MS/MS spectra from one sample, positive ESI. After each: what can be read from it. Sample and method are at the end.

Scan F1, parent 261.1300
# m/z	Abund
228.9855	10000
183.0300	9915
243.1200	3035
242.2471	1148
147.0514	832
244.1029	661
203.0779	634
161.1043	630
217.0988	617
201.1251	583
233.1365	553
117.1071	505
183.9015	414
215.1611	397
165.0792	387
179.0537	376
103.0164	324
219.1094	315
The ion is C10H22NaO6+. This ion alone may not settle the call. tR 2.8 min.

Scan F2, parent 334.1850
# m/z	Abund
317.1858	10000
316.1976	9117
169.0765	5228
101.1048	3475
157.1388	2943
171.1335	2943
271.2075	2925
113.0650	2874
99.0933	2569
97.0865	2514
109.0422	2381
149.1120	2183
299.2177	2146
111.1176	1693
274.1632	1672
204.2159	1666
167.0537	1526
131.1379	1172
The ion is C15H28NO7+. A better scan would help confirm this. Some main peaks are unassigned, so the spectrum may be mixed. tR 4.1 min.

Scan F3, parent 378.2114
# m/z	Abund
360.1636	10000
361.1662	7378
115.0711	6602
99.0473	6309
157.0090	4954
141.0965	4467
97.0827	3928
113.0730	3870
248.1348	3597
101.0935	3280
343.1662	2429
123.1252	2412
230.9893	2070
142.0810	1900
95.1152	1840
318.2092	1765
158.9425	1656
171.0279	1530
No confident formula. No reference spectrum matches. tR 3.4 min.

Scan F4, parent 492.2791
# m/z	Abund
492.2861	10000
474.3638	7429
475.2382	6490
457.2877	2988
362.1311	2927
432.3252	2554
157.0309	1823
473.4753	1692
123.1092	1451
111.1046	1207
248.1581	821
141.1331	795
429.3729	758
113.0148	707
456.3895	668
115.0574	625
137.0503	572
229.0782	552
No confident formula. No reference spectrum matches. tR 3.0 min.

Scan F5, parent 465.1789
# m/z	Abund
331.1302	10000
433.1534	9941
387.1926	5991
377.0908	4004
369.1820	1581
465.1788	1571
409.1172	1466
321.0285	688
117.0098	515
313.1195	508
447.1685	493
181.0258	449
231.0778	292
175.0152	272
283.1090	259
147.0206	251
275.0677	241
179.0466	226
Mass differences fit CH4O to 433.1534, C4H8 to 409.1172. Ranked ion formulas (unconfirmed): C20H35O8P2+ (score 0.63, explains 100%). If right, neutral C20H34O8P2, [M+H]+. Under C20H35O8P2+: fragments: 447.1685 C20H33O7P2+, 433.1534 C19H31O7P2+, 409.1172 C16H27O8P2+, 377.0908 C15H23O7P2+, 369.1820 C19H30O5P+, 321.0285 C11H15O7P2+, 313.1195 C15H22O5P+, 181.0258 C5H10O5P+. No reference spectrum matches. tR 4.1 min.

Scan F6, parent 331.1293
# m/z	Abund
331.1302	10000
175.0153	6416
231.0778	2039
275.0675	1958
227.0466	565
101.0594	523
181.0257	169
Best ion formula, uncertain: C15H24O6P+. Estimated probability 0.50. tR 4.2 min.
Possible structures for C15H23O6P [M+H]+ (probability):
15% CCCCOP(=O)(OCC1(CO)COC1)Oc1ccccc1 (in silico)
85% something else
Assigned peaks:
101.0594 C5H9O2+
175.0153 C6H8O4P+
227.0466 C10H12O4P+
231.0778 C10H16O4P+
275.0675 C11H16O6P+
331.1302 precursor

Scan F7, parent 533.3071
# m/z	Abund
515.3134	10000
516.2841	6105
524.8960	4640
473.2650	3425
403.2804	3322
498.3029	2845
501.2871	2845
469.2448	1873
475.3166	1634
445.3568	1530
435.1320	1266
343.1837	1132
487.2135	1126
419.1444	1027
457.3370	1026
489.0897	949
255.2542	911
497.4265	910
Best ion formula, uncertain: C30H45O8+. A better scan would help confirm this. tR 3.7 min.

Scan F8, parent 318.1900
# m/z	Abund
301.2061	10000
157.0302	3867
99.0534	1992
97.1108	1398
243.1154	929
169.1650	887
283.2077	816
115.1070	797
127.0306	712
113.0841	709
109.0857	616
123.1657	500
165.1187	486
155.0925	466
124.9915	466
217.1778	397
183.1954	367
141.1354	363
The ion is C15H28NO6+. A better scan would help confirm this. Some main peaks are unassigned, so the spectrum may be mixed. tR 3.1 min.

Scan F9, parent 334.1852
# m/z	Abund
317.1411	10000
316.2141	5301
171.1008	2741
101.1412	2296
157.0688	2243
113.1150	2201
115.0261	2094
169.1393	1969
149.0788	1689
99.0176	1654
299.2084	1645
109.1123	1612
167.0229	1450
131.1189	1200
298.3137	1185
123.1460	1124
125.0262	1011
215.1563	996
The ion is C15H28NO7+. A better scan would help confirm this. Some main peaks are unassigned, so the spectrum may be mixed. tR 3.2 min.

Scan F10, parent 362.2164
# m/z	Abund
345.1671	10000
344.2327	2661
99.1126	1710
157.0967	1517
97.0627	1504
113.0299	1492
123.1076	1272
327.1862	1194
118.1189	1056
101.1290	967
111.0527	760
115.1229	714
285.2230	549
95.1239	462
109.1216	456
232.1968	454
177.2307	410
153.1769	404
The ion is C17H32NO7+. A better scan would help confirm this. Some main peaks are unassigned, so the spectrum may be mixed. tR 4.1 min.

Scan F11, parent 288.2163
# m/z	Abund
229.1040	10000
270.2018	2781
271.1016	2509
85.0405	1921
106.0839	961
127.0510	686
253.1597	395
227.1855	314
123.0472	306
Best ion formula, uncertain: C15H30NO4+. A better scan would help confirm this. tR 2.9 min.

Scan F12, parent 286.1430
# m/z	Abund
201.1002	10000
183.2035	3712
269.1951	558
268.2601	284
The ion is C17H20NO3+. A better scan would help confirm this. tR 3.9 min.

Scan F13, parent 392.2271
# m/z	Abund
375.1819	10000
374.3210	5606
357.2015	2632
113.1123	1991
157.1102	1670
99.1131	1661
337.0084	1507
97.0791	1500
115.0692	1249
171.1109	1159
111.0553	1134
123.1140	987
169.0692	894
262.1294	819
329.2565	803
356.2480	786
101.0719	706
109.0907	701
Small ions: 111.0553 C5H7N2O+. No confident formula. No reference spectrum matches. tR 2.9 min.

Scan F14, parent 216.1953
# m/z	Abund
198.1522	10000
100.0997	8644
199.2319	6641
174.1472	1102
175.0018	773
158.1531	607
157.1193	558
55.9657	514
Best ion formula, uncertain: C12H26NO2+. tR 3.3 min.

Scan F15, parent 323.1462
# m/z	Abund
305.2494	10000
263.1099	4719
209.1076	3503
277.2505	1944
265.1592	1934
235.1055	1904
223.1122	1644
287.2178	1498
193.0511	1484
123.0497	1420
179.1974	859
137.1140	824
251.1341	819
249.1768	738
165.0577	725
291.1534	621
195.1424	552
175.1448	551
Best ion formula, uncertain: C15H24NaO6+. A better scan would help confirm this. Some main peaks are unassigned, so the spectrum may be mixed. tR 2.9 min.

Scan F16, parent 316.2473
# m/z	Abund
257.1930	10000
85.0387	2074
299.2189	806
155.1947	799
Best ion formula, uncertain: C17H34NO4+. A better scan would help confirm this. tR 3.5 min.

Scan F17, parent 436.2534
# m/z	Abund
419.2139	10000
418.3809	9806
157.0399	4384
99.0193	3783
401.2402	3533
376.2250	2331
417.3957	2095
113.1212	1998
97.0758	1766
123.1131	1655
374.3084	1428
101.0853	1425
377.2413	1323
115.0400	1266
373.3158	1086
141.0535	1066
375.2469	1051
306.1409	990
Best ion formula, uncertain: C20H38NO9+. A better scan would help confirm this. tR 3.6 min.

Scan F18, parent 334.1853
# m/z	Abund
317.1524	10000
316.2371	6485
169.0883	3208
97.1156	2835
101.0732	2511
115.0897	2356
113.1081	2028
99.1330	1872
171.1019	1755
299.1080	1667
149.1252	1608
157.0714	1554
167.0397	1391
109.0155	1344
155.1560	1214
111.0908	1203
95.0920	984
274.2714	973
The ion is C15H28NO7+. A better scan would help confirm this. Some main peaks are unassigned, so the spectrum may be mixed. tR 3.8 min.

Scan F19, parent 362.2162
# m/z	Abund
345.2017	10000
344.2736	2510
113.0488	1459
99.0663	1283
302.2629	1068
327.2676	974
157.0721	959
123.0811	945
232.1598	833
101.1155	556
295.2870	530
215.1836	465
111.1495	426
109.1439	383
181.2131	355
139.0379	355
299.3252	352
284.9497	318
The ion is C17H32NO7+. A better scan would help confirm this. Some main peaks are unassigned, so the spectrum may be mixed. tR 3.7 min.

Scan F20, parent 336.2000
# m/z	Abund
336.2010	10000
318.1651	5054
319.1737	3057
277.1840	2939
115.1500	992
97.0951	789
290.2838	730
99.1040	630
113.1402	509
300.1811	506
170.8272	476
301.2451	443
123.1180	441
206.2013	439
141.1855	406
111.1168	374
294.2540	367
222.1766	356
Best ion formula, uncertain: C15H30NO7+. This ion alone may not settle the call. tR 3.1 min.

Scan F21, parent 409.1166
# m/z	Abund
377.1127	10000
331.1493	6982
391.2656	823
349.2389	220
Likely metal adduct ion. A better scan would help confirm this. Estimated probability 0.79. tR 4.3 min.

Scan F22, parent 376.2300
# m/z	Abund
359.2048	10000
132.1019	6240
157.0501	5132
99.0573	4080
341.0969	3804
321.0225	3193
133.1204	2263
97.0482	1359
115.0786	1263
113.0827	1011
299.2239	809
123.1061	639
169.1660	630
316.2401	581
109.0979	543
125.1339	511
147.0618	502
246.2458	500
Mass differences fit NH3 to 359.2048. Small ions: 132.1019 C6H14NO2+. No confident formula. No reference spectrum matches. tR 4.0 min.

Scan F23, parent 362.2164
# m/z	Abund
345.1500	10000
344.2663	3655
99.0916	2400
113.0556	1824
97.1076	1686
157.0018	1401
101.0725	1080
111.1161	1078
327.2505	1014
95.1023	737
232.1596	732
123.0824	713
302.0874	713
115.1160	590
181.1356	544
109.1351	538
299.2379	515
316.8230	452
The ion is C17H32NO7+. A better scan would help confirm this. Some main peaks are unassigned, so the spectrum may be mixed. tR 3.2 min.

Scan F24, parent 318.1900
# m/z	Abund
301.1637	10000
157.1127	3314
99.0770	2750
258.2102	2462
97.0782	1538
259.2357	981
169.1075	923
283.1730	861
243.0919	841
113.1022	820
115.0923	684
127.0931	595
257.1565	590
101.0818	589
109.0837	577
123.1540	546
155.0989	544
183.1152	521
Best ion formula, uncertain: C15H28NO6+. tR 3.5 min.

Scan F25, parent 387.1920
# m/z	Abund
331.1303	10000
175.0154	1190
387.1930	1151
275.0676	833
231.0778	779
Mass differences fit C4H8 to 331.1303. Ranked ion formulas (unconfirmed): C19H32O6P+ (score 0.56, explains 100%); C24H28NaO3+ (score 0.09, explains 100%). Under C19H32O6P+: peaks explained: 331.1303 C15H24O6P+, 275.0676 C11H16O6P+, 231.0778 C10H16O4P+, 175.0154 C6H8O4P+. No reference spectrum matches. tR 4.1 min.

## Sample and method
Organism or sample type: Homo sapiens
Instrument: LTQ Velos ETD
Run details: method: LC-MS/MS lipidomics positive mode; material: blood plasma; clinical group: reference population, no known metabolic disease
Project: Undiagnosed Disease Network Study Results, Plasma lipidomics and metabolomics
